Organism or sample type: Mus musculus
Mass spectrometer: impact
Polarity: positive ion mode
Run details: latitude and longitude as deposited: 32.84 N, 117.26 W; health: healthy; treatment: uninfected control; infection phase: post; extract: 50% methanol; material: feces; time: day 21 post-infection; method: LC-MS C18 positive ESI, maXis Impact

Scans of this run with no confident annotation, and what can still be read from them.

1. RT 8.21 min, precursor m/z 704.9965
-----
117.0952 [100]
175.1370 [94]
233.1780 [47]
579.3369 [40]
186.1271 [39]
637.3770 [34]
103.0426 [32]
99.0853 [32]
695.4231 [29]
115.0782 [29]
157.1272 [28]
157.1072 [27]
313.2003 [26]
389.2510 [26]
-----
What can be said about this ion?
Not annotated.

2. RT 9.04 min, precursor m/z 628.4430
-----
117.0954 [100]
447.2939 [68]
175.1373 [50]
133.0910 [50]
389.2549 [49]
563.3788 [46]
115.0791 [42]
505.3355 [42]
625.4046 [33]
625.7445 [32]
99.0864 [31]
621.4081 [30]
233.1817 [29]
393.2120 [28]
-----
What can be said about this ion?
Likely siloxane background ion. A better scan would help confirm this. Confidence 0.93.

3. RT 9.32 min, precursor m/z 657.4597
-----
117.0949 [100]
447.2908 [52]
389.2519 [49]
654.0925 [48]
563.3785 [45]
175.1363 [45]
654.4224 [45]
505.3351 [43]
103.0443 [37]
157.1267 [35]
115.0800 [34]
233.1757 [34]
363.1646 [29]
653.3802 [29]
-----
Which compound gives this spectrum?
Best ion formula, uncertain: C34H66NaO10+. This spectrum alone may not be enough to confirm it. Some main peaks are unassigned, so the spectrum may be mixed.

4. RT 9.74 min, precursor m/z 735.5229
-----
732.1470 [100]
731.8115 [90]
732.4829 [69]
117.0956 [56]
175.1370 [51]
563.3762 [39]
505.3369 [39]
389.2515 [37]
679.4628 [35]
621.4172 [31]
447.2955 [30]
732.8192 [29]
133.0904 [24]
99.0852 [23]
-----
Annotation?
Mass differences fit C4H8 to 679.4628.

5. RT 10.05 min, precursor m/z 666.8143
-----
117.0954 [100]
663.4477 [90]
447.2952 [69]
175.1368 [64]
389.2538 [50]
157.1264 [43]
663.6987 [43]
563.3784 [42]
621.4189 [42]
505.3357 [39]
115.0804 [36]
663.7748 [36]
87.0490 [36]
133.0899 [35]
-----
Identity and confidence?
Likely inorganic or metal-containing ion. A better scan would help confirm this. Confidence 0.67.

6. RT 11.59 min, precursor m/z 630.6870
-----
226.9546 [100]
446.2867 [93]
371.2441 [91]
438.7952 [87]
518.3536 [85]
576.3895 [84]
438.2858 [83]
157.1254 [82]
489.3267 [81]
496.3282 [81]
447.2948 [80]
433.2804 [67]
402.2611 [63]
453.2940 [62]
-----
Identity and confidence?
Likely inorganic or metal-containing ion. A better scan would help confirm this. Confidence 0.74.

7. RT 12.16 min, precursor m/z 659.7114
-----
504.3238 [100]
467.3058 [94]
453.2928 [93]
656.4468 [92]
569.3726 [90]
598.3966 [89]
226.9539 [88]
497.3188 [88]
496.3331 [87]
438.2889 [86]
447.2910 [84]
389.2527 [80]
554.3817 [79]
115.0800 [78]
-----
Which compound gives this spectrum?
Likely inorganic or metal-containing ion. A better scan would help confirm this. Confidence 0.63.

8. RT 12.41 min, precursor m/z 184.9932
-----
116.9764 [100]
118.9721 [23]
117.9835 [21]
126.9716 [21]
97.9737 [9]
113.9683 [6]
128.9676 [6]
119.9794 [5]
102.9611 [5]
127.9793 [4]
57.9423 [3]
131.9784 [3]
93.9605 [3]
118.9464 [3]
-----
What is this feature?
Likely inorganic or metal-containing ion. Confidence 0.80.

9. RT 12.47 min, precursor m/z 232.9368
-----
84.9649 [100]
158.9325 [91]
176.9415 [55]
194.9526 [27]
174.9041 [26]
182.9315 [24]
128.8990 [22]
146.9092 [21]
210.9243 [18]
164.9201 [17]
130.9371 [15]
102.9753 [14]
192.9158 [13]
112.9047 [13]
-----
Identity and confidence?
Likely inorganic or metal-containing ion. Confidence 0.80.
